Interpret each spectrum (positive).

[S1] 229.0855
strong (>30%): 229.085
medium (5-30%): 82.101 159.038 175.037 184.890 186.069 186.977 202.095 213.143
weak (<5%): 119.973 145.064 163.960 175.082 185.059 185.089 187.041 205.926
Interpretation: Best ion formula, uncertain: C14H13O3+. RT 11.7 min.

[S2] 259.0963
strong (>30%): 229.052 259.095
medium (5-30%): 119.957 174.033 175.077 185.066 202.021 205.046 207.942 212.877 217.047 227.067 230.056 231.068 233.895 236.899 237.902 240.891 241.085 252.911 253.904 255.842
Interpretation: Best ion formula, uncertain: C15H15O4+. RT 11.8 min.

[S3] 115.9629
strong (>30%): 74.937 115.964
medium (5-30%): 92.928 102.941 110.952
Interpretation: Reads as inorganic or metal-containing ion. A better scan would help confirm this. RT 11.8 min.

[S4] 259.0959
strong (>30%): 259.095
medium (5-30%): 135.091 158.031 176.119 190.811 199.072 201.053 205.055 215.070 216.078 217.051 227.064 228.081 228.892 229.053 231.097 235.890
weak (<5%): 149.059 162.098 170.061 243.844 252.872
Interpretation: Best ion formula, uncertain: C15H15O4+. RT 11.8 min.

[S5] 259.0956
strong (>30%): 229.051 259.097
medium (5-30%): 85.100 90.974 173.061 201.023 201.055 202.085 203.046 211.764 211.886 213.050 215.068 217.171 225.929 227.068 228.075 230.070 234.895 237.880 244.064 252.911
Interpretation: Best ion formula, uncertain: C15H15O4+. RT 11.8 min.

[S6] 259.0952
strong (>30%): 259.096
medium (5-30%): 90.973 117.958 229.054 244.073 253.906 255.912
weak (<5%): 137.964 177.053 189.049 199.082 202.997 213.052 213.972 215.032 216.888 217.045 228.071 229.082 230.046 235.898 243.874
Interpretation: Ion formula C15H15O4+; adduct and structure open. A better scan would help confirm this. RT 11.8 min.

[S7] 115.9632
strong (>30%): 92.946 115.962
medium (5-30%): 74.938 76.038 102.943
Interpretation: Reads as inorganic or metal-containing ion. RT 11.9 min.

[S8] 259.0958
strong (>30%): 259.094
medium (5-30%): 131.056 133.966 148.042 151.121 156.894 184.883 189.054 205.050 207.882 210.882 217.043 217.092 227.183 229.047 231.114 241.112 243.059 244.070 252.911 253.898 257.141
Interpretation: Best ion formula, uncertain: C15H15O4+. RT 11.9 min.

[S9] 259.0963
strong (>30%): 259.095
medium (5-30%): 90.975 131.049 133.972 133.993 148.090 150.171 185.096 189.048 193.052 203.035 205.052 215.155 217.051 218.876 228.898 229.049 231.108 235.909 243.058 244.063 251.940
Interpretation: Best ion formula, uncertain: C15H15O4+. RT 11.9 min.

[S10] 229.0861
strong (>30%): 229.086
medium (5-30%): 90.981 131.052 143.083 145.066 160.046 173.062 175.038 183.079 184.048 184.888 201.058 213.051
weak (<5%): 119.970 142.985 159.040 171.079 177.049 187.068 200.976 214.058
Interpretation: Ion formula C14H13O3+; adduct and structure open. RT 11.9 min.

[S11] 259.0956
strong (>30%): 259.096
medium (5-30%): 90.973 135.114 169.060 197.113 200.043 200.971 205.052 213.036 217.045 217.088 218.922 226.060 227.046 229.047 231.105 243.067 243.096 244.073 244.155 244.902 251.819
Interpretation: Likely formula C15H14O4 ([M+H]+, ion C15H15O4+). RT 11.9 min.

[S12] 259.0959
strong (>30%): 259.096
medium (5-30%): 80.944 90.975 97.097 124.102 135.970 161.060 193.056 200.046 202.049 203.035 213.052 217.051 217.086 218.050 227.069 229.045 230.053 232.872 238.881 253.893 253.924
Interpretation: Best ion formula, uncertain: C15H15O4+. RT 11.9 min.

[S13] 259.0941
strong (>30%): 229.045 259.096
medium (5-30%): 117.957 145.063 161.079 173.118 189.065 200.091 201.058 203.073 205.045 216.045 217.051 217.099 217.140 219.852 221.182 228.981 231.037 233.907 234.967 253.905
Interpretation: Ion formula C15H15O4+; adduct and structure open. A better scan would help confirm this. Much of the strong signal is not assigned to this ion. RT 12.0 min.

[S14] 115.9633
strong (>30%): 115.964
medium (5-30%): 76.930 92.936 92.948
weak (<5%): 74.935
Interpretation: Reads as inorganic or metal-containing ion. RT 12.0 min.

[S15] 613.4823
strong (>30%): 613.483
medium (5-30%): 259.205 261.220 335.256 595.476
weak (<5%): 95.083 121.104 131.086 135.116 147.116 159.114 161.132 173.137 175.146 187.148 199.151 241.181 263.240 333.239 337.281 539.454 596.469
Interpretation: Likely formula C39H64O5 ([M+H]+, ion C39H65O5+). RT 12.1 min.
Peak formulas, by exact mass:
m/z 131.086 C10H11+
m/z 135.116 C10H15+
m/z 147.116 C11H15+
m/z 161.132 C12H17+
m/z 175.146 C13H19+
m/z 187.148 C14H19+
m/z 241.181 C14H25O3+
m/z 259.205 C18H27O+
m/z 261.220 C18H29O+
m/z 333.239 C21H33O3+
m/z 335.256 C21H35O3+
m/z 595.476 C39H63O4+
m/z 613.483 precursor

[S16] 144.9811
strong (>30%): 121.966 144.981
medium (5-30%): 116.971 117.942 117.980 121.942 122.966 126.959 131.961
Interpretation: Reads as inorganic or metal-containing ion. RT 12.1 min.

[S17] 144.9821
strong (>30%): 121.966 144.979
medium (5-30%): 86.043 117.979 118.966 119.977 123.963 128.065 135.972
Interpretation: Reads as inorganic or metal-containing ion. RT 12.2 min.

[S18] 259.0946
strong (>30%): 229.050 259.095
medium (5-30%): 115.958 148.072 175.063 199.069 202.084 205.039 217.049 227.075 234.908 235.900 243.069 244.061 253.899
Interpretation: Ion formula C15H15O4+; adduct and structure open. A better scan would help confirm this. RT 12.2 min.

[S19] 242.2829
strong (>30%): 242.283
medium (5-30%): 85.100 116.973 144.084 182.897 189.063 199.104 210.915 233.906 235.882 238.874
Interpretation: Best ion formula, uncertain: C16H36N+. RT 12.3 min.

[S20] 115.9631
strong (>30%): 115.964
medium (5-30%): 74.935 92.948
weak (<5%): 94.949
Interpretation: Reads as inorganic or metal-containing ion. A better scan would help confirm this. RT 12.3 min.

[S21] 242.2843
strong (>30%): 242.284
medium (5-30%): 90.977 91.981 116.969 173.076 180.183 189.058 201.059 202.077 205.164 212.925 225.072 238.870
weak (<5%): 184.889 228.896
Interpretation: Best ion formula, uncertain: C16H36N+. RT 12.3 min.

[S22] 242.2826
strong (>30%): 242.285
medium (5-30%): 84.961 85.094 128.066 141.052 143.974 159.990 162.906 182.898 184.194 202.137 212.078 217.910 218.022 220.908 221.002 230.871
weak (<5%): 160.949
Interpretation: Best ion formula, uncertain: C16H36N+. A better scan would help confirm this. RT 12.3 min.

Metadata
Species: Citrus sinensis
Instrument: maXis 4G
Preparation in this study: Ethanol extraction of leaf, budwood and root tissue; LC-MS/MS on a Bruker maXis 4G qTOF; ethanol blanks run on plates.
Run details: setting: orchard grove; genotype: rootstock 897 (Cleo x Flying Dragon Trifoliate); material: Budwood; disease rating: 4.5; strain: Ruby Red scion; extract: ethanol; health: Sick
Title: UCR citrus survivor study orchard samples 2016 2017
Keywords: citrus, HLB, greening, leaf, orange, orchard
